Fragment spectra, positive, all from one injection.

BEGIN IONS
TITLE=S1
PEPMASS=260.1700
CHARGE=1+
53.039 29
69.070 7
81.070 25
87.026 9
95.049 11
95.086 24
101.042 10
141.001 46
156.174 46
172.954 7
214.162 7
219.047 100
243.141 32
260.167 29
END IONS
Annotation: Small ions: 69.070 C5H9+. RT = 4.7 min

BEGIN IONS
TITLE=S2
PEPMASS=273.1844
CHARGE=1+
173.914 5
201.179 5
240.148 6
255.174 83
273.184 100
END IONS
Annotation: Likely formula C18H24O2 ([M+H]+, ion C18H25O2+). RT = 6.7 min.
Peak assignments: 255.174 C18H23O+; 273.184 precursor
Structure candidates for C18H24O2 [M+H]+, most likely first: Galaxolidone, CC1COC(=O)c2cc3c(cc21)C(C)(C)C(C)C3(C)C 0.39; not listed 0.61

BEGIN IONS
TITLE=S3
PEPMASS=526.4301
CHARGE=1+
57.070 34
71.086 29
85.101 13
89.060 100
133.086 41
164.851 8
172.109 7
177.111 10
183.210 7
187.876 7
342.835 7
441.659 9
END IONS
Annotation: [M+NH4]+ of C27H56O8; a weak lead is CCCCCCCCCCCCCOCCOCCOCCOCCOCCOCCOCCO or something close to it. Class: Organooxygen compounds. RT = 7.5 min.
Peak assignments: 57.070 C4H9+; 71.086 C5H11+; 85.101 C6H13+; 183.210 C13H27+
Structure candidates for C27H56O8 [M+NH4]+, most likely first: CCCCCCCCCCCCCOCCOCCOCCOCCOCCOCCOCCO 0.68; CC(C)CCCCCCCCCCOCCOCCOCCOCCOCCOCCOCCO 0.04; not listed 0.28

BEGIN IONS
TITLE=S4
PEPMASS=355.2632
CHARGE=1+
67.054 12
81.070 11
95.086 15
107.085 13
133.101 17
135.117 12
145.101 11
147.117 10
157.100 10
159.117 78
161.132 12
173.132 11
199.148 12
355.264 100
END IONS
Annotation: Tentative composition C24H35O2+. RT = 5.2 min.
Peak assignments: 67.054 C5H7+; 81.070 C6H9+; 95.086 C7H11+; 107.085 C8H11+; 133.101 C10H13+; 135.117 C10H15+; 145.101 C11H13+; 147.117 C11H15+; 157.100 C12H13+; 159.117 C12H15+; 161.132 C12H17+; 173.132 C13H17+; 199.148 C15H19+; 355.264 precursor

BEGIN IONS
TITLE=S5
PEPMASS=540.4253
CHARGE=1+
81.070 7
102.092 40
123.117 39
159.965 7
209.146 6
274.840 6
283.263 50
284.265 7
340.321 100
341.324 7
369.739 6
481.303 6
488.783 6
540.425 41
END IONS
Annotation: Likely formula C31H57NO6 ([M+H]+, ion C31H58NO6+). Class: Fatty Acyls. RT = 7.4 min.
Peak assignments: 81.070 C6H9+; 102.092 C5H12NO+; 123.117 C9H15+; 283.263 C18H35O2+; 340.321 C21H42NO2+; 540.425 precursor
Structure candidates for C31H57NO6 [M+H]+, most likely first: CCCCCCCCCCCCCCCC(=O)OCCN1C(C)(C)CC(OC(=O)CCC(=O)O)CC1(C)C (in silico) 0.23; not listed 0.77

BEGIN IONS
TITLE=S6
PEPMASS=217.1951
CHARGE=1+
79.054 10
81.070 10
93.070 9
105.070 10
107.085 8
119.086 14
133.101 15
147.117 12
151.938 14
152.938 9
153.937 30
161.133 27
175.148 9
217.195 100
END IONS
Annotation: Composition C16H25+; not identified further. RT = 6.8 min.
Peak assignments: 79.054 C6H7+; 81.070 C6H9+; 93.070 C7H9+; 105.070 C8H9+; 107.085 C8H11+; 119.086 C9H11+; 133.101 C10H13+; 147.117 C11H15+; 161.133 C12H17+; 175.148 C13H19+; 217.195 precursor

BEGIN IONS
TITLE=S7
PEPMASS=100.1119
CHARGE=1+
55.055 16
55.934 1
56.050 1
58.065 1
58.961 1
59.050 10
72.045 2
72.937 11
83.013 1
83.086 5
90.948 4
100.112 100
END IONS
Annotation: Composition C6H14N+; not identified further. RT = 1.2 min

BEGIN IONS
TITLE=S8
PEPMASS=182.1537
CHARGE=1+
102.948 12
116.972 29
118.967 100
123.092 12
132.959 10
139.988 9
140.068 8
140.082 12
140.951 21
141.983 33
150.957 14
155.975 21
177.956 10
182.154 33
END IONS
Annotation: Tentative composition C11H20NO+. This spectrum alone may not be enough to confirm it. Some main peaks are unassigned, so the spectrum may be mixed. RT = 11.8 min

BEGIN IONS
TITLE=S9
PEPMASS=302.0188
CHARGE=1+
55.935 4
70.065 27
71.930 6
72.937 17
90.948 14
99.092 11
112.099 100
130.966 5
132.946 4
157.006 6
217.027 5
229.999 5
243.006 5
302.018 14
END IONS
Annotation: Small ions: 99.092 C5H11N2+, 70.065 C4H8N+. RT = 2.6 min

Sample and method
Sample origin: Rattus norvegicus
Acquired on: Q Exactive
Preparation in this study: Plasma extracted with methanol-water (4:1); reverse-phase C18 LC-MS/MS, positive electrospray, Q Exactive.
Latitude and longitude as deposited: 40.10 N, 102.50 W
Light cycle: circadian disruption
Material: blood plasma
Method: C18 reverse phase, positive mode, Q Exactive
Time: day 60
Strain: Sprague-Dawley
Extract: methanol-water (4:1)
Treatment: prebiotic diet
Project: ONR Primary - Rat - plasma
